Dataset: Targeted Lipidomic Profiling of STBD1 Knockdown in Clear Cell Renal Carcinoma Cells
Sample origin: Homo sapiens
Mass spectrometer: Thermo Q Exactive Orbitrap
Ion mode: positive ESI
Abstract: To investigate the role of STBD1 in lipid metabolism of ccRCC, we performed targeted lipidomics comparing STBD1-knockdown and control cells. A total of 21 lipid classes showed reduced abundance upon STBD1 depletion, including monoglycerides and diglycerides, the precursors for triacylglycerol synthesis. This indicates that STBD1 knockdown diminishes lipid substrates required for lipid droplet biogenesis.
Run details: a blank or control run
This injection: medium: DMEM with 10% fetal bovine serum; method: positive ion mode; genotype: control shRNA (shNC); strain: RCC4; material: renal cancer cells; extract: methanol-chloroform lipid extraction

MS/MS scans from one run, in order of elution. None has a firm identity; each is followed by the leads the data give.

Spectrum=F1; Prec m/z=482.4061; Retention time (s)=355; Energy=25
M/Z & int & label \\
89.0603 & 1.00 &  \\
133.0862 & 0.80 &  \\
283.1767 & 0.53 & C12H27O7+ (loss of C13H29N) \\
177.1124 & 0.38 &  \\
133.8393 & 0.29 &  \\
Call: Tentatively CCCCCCCCCCCCCOCCOCCOCCOCCOCCOCCO or a related isomer (C25H52O7, [M+NH4]+). Class: Organooxygen compounds. Confidence 0.52.
Candidates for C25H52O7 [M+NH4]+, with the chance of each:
- CCCCCCCCCCCCCOCCOCCOCCOCCOCCOCCO, p=0.32
- none of these, p=0.68

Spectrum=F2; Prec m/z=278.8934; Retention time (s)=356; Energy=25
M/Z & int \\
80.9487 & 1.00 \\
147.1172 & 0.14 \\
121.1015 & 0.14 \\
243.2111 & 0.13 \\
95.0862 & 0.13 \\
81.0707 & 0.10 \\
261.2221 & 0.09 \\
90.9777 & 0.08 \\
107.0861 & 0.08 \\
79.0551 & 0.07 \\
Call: Reads as inorganic or metal-containing ion. This scan alone may not settle the call. Confidence 0.78. The spectrum may be mixed.

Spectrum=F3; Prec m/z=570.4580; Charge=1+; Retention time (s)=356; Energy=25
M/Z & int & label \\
133.0864 & 1.00 & C6H13O3+ \\
89.0604 & 0.92 & C4H9O2+ \\
371.2269 & 0.45 &  \\
491.7381 & 0.30 &  \\
262.0231 & 0.26 &  \\
Call: Best ion formula, uncertain: C29H64NO9+. Confidence 0.64.
Candidates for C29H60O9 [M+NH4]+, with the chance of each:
- CCCCCCCCCCCCCOCCOCCOCCOCCOCCOCCOCCOCCO, p=0.07
- CC(C)CCCCCCCCCCOCCOCCOCCOCCOCCOCCOCCOCCO, p=0.03
- none of these, p=0.90

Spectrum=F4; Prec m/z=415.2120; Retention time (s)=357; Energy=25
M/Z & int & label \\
119.0859 & 1.00 & C9H11+ \\
Call: Best ion formula, uncertain: C24H31O6+. Confidence 0.81.
Candidates, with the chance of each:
- Schizandrin, COc1cc2c(c(OC)c1OC)-c1c(cc(OC)c(OC)c1OC)CC(C)(O)C(C)C2 as [M+H-H2O]+, p=0.30
- Dimethyldibenzylidene sorbitol, Cc1ccc(C2OC3COC(c4ccc(C)c(C)c4)OC3C(C(O)CO)O2)cc1C as [M+H]+, p=0.08
- CCc1ccc(C2OC3COC(c4ccc(CC)cc4)OC3C(C(O)CO)O2)cc1 as [M+H]+, p=0.04
- none of these, p=0.58

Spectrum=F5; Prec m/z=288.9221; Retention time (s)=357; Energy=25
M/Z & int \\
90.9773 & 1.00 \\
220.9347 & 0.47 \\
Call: Reads as inorganic or metal-containing ion. Confidence 0.65.

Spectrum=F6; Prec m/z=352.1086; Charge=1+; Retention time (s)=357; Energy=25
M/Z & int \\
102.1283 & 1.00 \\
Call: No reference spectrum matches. Ranked ion formulas (unconfirmed): C9H22NO13+ 0.41. Small ions: 102.1283 C6H16N+.

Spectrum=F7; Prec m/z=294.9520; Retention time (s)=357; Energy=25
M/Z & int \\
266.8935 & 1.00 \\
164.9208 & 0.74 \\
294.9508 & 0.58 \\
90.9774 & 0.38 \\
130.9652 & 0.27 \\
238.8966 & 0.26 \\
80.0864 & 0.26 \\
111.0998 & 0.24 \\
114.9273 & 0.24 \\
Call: Reads as inorganic or metal-containing ion. This scan alone may not settle the call. Confidence 0.78. The spectrum may be mixed.

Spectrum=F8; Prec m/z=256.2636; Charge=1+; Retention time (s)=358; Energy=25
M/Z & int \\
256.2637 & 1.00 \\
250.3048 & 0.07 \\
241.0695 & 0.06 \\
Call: Composition C16H34NO+; not identified further. This scan alone may not settle the call.

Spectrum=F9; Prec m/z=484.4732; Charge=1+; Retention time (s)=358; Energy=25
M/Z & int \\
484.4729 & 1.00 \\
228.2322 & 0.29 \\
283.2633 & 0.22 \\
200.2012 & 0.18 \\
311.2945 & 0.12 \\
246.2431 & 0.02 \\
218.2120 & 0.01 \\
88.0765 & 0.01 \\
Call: Best ion formula, uncertain: C30H62NO3+. This scan alone may not settle the call.

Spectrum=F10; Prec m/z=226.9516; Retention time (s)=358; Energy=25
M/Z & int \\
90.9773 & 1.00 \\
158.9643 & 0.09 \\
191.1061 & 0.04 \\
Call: Likely salt cluster ion: C3HO4F3Na3+. Confidence 0.97.

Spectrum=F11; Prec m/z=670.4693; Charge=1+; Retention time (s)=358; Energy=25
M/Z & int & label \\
119.0858 & 1.00 & C9H11+ \\
239.2369 & 0.21 &  \\
385.2939 & 0.21 &  \\
232.7793 & 0.13 &  \\
330.1400 & 0.12 &  \\
82.0299 & 0.11 &  \\
98.0923 & 0.10 &  \\
Call: Likely formula C40H60O7 ([M+NH4]+, ion C40H64NO7+). This scan alone may not settle the call. Confidence 0.75.

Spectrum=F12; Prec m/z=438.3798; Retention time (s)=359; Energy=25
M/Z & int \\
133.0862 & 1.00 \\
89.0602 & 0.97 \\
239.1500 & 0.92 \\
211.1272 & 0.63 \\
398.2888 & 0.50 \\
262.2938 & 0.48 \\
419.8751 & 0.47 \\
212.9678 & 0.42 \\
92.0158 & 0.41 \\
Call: Best ion formula, uncertain: C23H52NO6+. This scan alone may not settle the call.

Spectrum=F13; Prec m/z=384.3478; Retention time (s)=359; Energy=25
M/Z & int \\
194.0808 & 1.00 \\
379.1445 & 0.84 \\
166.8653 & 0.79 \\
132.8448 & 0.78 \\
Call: Best ion formula, uncertain: C23H46NO3+.

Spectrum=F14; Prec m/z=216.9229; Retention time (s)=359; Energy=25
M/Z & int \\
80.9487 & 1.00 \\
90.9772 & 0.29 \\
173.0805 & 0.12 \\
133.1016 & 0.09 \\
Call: Reads as inorganic or metal-containing ion. Confidence 0.65.

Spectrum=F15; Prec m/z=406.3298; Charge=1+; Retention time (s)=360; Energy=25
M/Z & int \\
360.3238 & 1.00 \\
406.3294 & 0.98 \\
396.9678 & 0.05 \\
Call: Best ion formula, uncertain: C23H45NNaO3+.
